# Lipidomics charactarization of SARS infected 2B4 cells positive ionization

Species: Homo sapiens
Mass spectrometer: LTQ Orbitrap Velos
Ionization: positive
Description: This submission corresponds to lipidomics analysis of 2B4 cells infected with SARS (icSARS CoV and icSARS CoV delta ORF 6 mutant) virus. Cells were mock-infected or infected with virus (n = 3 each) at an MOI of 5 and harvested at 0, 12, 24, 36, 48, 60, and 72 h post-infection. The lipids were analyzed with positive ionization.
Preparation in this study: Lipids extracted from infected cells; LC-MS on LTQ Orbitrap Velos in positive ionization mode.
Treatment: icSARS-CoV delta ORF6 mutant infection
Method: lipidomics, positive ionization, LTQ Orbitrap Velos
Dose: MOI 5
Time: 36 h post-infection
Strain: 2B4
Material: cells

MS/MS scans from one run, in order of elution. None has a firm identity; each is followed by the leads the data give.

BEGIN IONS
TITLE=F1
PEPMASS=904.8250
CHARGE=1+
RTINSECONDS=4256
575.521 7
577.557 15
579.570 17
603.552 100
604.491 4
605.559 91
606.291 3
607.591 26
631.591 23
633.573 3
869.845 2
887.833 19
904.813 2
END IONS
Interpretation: Tentative composition C57H110NO6+. Estimated probability 0.84.
Fragment ions: 631.591: C42H79O3+ | 603.552: C36H75O6+ | 579.570: C38H75O3+ | 577.557: C38H73O3+ | 575.521: C34H71O6+

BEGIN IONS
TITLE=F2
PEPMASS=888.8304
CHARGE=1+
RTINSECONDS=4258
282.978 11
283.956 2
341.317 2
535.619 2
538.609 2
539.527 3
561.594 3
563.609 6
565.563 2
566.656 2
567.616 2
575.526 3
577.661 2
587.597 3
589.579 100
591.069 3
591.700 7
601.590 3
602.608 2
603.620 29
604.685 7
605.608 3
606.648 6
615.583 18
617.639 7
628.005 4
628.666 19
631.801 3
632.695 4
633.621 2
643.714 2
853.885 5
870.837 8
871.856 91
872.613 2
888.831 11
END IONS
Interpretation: Tentative composition C57H110NO5+. This scan alone may not settle the call. Estimated probability 0.82.
Fragment ions: 888.831: precursor | 628.666: C44H86N+ | 615.583: C38H79O5+ | 606.648: C41H84NO+ | 563.609: C39H79O+

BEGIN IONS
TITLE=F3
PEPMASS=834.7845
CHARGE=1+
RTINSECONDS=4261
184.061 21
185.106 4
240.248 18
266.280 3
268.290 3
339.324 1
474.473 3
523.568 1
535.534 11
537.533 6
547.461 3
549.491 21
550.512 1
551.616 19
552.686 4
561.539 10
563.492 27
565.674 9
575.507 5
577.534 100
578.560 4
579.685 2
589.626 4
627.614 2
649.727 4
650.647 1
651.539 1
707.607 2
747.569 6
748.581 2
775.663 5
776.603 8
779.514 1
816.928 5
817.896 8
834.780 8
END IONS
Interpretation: Tentative composition C53H104NO5+. This scan alone may not settle the call. Estimated probability 0.81.
Fragment ions: 834.780: precursor | 549.491: C35H65O4+ | 184.061: C8H10NO4+

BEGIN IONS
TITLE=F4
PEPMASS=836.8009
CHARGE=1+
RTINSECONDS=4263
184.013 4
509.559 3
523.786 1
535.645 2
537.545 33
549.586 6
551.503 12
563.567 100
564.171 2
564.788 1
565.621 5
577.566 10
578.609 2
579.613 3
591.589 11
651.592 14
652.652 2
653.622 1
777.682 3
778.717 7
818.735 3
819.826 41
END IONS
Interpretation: Tentative composition C53H106NO5+. This scan alone may not settle the call. Estimated probability 0.77.
Fragment ions: 778.717: C49H96NO5+ (loss of C4H10) | 651.592: C41H79O5+ | 565.621: C39H81O+ | 563.567: C38H75O2+ | 551.503: C35H67O4+

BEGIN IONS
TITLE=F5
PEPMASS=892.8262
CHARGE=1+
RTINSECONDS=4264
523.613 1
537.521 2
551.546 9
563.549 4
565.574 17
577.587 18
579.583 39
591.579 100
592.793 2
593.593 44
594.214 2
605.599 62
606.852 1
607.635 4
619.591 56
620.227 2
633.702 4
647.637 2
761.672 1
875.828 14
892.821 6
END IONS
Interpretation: Ion formula C56H110NO6+; adduct and structure open. This scan alone may not settle the call.

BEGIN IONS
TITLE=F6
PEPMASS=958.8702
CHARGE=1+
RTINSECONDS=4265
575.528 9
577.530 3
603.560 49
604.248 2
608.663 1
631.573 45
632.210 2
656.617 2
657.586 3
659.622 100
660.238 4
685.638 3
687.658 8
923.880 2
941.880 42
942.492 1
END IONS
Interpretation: Tentative composition C61H116NO6+. Estimated probability 0.90.
Fragment ions: 687.658: C46H87O3+

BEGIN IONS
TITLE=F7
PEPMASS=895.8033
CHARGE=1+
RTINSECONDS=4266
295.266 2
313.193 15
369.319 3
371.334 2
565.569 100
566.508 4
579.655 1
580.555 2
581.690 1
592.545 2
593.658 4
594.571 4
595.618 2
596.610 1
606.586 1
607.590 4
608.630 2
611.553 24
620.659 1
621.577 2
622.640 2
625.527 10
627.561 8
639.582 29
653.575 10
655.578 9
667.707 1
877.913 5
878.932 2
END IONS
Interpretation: Ion C59H107O5+, likely [M+H]+ of C59H106O5; structure open. Class: Glycerolipids. This scan alone may not settle the call. Estimated probability 0.87.
Fragment ions: 639.582: C40H79O5+ | 627.561: C42H75O3+ | 611.553: C38H75O5+ | 593.658: C41H85O+ | 565.569: C41H73+ | 313.193: C24H25+

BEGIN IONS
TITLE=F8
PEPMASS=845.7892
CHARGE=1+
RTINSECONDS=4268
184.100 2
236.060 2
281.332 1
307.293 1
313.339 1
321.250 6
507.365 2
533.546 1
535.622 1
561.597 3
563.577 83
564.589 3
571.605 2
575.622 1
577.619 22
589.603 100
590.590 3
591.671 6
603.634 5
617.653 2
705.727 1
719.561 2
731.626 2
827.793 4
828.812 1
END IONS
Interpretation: Tentative composition C55H105O5+. This scan alone may not settle the call. Estimated probability 0.81.
Fragment ions: 603.634: C42H83O+ | 591.671: C42H87+ | 577.619: C40H81O+ | 563.577: C38H75O2+

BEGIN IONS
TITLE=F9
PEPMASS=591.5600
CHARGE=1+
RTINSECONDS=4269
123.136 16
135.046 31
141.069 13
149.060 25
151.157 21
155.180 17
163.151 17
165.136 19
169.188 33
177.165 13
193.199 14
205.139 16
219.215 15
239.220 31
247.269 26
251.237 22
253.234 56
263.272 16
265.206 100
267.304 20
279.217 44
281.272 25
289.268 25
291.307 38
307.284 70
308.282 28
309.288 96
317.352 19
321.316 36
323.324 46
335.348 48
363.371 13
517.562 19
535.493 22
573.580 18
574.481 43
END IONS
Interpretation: Losses from the precursor: C4H8 to 535.493, C2H2O3 to 517.562. By mass alone: 155.180 C11H23+.

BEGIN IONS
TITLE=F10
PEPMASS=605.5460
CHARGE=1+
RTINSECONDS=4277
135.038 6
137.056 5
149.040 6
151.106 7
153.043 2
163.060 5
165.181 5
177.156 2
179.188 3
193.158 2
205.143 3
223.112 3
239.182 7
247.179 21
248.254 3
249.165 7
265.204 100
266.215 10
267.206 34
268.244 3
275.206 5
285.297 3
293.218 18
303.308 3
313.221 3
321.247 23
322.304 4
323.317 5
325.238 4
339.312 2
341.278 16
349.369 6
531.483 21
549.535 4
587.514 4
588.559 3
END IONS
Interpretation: Tentative composition C39H73O4+. This scan alone may not settle the call.

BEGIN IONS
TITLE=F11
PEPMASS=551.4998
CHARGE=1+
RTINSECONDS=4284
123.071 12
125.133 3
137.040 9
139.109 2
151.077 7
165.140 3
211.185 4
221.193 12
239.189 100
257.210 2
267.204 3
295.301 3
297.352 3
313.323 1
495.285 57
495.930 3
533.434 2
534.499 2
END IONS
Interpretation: Ion formula C35H67O4+; adduct and structure open. This scan alone may not settle the call.

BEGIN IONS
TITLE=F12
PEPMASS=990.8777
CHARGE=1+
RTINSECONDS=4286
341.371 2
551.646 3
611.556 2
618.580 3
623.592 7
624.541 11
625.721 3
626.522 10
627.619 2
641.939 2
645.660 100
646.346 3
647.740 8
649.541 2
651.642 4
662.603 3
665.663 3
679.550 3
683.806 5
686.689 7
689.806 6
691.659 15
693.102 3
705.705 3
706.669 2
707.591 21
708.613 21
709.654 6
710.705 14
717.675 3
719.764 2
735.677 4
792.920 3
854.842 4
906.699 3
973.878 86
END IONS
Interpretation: Tentative composition C65H116NO5+. Another ion of the same compound would help confirm this. Estimated probability 0.53.
Fragment ions: 707.591: C47H79O4+ | 691.659: C45H87O4+ | 651.642: C46H83O+ | 647.740: C46H95+ | 623.592: C40H79O4+

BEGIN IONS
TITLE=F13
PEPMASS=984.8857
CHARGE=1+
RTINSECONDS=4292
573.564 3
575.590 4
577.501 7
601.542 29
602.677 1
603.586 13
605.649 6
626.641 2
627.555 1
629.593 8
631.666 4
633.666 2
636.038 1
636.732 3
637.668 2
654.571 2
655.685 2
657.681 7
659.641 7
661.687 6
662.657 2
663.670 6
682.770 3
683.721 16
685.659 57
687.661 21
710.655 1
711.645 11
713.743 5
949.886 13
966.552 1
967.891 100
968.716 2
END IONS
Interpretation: Tentative composition C63H118NO6+. Estimated probability 0.75.
Fragment ions: 713.743: C50H97O+ | 711.645: C44H87O6+ | 687.661: C46H87O3+ | 685.659: C43H89O5+ | 663.670: C48H87+ | 661.687: C45H89O2+ | 657.681: C46H89O+ | 605.649: C42H85O+ | 601.542: C36H73O6+

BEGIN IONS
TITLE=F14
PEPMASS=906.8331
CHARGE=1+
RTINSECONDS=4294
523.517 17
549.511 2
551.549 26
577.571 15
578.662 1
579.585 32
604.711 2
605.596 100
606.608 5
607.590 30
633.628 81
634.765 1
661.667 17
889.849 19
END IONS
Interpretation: Tentative composition C57H112NO6+. This scan alone may not settle the call.

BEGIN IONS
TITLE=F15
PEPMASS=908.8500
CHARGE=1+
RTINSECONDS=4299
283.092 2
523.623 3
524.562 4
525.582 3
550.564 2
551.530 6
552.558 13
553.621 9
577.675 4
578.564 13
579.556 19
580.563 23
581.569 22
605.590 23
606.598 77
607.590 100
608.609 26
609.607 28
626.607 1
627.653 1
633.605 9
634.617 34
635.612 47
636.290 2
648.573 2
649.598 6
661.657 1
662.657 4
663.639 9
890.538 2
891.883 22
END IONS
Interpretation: Tentative composition C57H112NO6+. The selected precursor is its M+2 isotope peak. Estimated probability 0.75.

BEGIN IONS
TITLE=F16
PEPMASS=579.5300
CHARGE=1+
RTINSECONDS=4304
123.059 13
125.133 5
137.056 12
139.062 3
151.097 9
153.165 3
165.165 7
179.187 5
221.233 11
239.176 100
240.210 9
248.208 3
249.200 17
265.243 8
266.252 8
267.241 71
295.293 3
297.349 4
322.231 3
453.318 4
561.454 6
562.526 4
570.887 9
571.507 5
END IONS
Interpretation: Ion formula C37H71O4+; adduct and structure open. This scan alone may not settle the call.
